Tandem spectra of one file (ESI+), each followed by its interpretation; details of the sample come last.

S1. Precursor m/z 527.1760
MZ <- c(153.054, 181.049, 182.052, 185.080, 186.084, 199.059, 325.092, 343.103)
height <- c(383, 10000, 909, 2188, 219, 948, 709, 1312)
assignment <- c(NA, "C9H9O4+", NA, "C9H13O4+", NA, "C9H11O5+", "C15H17O8+", "C15H19O9+")
Interpretation: Tentatively COc1cc(C(=O)OCC2OC(Oc3cc(OC)c(OC)c(OC)c3)C(O)C(O)C2O)cc(OC)c1O or a related isomer (C24H30O13, [M+H]+). Likely class: Tannins. Estimated probability 0.53. Eluted at 3.4 min.
Candidates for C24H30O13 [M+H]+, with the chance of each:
- COc1cc(C(=O)OCC2OC(Oc3cc(OC)c(OC)c(OC)c3)C(O)C(O)C2O)cc(OC)c1O, p=0.12
- COc1cc(OC)c(OC2OC(COC(=O)c3cc(OC)c(O)c(OC)c3)C(O)C(O)C2O)c(OC)c1 (in silico), p=0.04
- not listed, p=0.84

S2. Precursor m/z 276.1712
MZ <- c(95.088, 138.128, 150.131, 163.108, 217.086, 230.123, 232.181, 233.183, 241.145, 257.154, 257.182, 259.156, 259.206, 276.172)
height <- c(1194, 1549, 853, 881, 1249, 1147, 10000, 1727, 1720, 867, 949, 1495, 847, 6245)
assignment <- c(NA, "C9H16N+", NA, NA, NA, NA, "C14H22N3+", NA, NA, NA, NA, NA, NA, "C15H22N3O2+ precursor")
Interpretation: The ion is C15H22N3O2+. A better scan would help confirm this. Estimated probability 0.92. Eluted at 3.4 min.
Candidates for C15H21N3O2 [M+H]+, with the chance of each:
- CCCCCc1cccn1C(Cc1cnc[nH]1)C(=O)O (in silico), p=0.10
- not listed, p=0.90

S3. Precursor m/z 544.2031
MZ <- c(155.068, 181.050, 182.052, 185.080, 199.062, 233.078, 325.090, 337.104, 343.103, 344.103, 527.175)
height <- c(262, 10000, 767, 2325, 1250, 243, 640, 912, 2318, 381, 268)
assignment <- c(NA, "C9H9O4+", NA, "C9H13O4+", "C12H9NO2+•", NA, "C15H17O8+", NA, "C15H19O9+", NA, NA)
Interpretation: Tentatively COc1cc(C(=O)OCC2OC(Oc3cc(OC)c(OC)c(OC)c3)C(O)C(O)C2O)cc(OC)c1O or a related isomer (C24H30O13, [M+NH4]+). Likely class: Tannins. Estimated probability 0.53. Eluted at 3.4 min.
Candidates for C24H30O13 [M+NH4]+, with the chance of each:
- COc1cc(C(=O)OCC2OC(Oc3cc(OC)c(OC)c(OC)c3)C(O)C(O)C2O)cc(OC)c1O, p=0.38
- not listed, p=0.62

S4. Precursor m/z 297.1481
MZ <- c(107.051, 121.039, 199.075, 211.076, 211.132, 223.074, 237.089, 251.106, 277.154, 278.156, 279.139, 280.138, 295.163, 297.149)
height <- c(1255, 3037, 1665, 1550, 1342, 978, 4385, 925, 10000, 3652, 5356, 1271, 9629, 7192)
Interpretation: The ion is C19H21O3+. A better scan would help confirm this. Some main peaks are unassigned, so the spectrum may be mixed. Eluted at 3.5 min.

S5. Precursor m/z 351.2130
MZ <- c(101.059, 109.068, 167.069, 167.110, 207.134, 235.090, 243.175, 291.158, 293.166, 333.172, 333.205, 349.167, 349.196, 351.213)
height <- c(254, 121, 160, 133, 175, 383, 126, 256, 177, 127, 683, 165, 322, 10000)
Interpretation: Tentative composition C18H32NaO5+. The call may need more than this one scan. Eluted at 3.5 min.

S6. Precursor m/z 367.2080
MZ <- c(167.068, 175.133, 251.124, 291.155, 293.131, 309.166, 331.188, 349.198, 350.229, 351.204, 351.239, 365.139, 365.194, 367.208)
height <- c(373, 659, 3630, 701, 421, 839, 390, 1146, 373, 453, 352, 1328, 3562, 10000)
assignment <- c("C7H12NaO3+", "C9H19O3+", "C12H20NaO4+", "C15H24NaO4+", NA, "C15H26NaO5+", NA, "C18H30NaO5+", NA, NA, NA, NA, NA, "C18H32NaO6+ precursor")
Interpretation: Tentative composition C18H32NaO6+. Estimated probability 0.58. Eluted at 3.5 min.

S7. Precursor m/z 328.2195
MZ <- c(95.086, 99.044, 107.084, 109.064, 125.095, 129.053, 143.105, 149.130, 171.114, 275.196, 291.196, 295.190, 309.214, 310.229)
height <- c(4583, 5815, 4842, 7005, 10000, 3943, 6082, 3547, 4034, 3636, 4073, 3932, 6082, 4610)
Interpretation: Tentative composition C18H31O5+. What was isolated is the M+1 isotope of that ion. Eluted at 3.5 min.

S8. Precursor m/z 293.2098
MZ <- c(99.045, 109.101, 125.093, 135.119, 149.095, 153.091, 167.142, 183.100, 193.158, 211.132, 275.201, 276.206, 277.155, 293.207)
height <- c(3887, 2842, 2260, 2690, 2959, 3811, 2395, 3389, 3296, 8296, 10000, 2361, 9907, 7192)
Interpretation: By mass alone: 109.101 C8H13+. Formula: undetermined. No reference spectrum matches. Eluted at 3.5 min.

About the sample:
Organism listed for the study: Homo sapiens
Instrument: maXis
Preparation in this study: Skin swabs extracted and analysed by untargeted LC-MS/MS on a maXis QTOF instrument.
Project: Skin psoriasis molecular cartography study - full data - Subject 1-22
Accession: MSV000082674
